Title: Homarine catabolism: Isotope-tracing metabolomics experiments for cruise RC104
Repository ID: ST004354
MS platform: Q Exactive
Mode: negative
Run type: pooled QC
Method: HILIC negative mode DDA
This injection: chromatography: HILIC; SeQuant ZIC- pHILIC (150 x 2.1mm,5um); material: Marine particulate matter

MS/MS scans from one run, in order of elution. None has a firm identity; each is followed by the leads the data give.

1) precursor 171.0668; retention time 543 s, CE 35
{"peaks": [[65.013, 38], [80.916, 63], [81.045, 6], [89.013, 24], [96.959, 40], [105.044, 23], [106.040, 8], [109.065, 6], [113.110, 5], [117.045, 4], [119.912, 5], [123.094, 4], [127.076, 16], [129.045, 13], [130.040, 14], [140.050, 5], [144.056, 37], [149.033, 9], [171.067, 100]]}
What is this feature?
Best ion formula, uncertain: C9H7N4-. This ion alone may not settle the call.

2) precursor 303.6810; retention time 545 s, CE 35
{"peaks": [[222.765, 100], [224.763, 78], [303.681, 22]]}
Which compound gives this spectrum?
Reads as inorganic or metal-containing ion. Estimated probability 0.80.

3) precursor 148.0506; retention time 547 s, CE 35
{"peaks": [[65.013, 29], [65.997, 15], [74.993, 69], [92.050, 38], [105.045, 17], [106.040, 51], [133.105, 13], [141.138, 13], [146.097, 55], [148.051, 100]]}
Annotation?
Losses from the precursor: C2H2O to 106.040, HNCO to 105.045.

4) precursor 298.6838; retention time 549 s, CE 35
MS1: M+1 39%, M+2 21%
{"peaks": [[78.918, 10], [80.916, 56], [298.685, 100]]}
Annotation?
Reads as inorganic or metal-containing ion. Estimated probability 0.80.

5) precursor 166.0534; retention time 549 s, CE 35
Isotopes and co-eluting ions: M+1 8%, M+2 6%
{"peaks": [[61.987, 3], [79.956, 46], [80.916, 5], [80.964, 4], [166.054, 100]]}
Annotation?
Reads as inorganic or metal-containing ion. Estimated probability 0.80.

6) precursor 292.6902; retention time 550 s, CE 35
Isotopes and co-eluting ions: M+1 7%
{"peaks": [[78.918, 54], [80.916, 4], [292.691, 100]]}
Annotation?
Reads as inorganic or metal-containing ion. Estimated probability 0.80.

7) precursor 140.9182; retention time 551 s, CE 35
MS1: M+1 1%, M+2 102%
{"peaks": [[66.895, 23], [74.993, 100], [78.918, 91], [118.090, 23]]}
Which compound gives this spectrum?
Reads as inorganic or metal-containing ion. This scan alone may not settle the call. Estimated probability 0.78.

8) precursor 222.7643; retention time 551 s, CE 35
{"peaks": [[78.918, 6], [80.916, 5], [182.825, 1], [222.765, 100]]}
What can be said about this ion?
Reads as inorganic or metal-containing ion. Estimated probability 0.80.

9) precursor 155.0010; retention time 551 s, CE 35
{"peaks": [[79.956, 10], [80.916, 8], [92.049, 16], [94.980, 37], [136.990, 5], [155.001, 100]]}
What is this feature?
Reads as inorganic or metal-containing ion. Estimated probability 0.80.

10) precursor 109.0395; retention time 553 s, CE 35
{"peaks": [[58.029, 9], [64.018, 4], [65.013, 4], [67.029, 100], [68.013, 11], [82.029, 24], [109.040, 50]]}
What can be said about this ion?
Losses from the precursor: HCN to 82.029, C2H2O to 67.029.

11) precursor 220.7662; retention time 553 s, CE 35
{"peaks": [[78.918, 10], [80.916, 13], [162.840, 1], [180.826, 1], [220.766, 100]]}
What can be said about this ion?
Reads as inorganic or metal-containing ion. Estimated probability 0.80.

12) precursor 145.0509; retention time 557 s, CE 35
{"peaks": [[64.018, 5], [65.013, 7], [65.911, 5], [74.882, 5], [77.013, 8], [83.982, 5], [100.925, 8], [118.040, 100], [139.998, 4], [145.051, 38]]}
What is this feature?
Best ion formula, uncertain: C6H9O4-. This scan alone may not settle the call. Some main peaks are unassigned, so the spectrum may be mixed.

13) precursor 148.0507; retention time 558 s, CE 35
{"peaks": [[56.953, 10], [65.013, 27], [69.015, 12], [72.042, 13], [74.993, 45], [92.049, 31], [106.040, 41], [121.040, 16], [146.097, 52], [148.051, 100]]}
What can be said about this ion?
Losses from the precursor: HCN to 121.040, C2H2O to 106.040.

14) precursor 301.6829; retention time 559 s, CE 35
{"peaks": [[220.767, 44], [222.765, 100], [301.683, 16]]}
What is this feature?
Reads as inorganic or metal-containing ion. Estimated probability 0.80.

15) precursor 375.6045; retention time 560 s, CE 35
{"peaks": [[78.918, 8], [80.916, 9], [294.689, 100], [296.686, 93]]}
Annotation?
Reads as inorganic or metal-containing ion. Estimated probability 0.80.

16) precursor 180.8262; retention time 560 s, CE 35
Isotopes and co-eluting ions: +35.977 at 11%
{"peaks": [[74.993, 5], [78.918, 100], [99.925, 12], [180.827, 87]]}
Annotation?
Reads as inorganic or metal-containing ion. Estimated probability 0.80.

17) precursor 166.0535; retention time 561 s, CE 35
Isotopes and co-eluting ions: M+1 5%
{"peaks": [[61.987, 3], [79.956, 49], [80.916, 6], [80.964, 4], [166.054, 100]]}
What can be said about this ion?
Reads as inorganic or metal-containing ion. Estimated probability 0.80.

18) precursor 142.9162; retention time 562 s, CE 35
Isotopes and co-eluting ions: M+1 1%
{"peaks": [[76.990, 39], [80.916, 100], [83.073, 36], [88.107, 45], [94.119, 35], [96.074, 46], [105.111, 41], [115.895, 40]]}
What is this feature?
Reads as inorganic or metal-containing ion. This scan alone may not settle the call. Estimated probability 0.78.

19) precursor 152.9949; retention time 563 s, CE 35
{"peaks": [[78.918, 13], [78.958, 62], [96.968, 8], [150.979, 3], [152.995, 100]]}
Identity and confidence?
Reads as inorganic or metal-containing ion. Estimated probability 0.80.
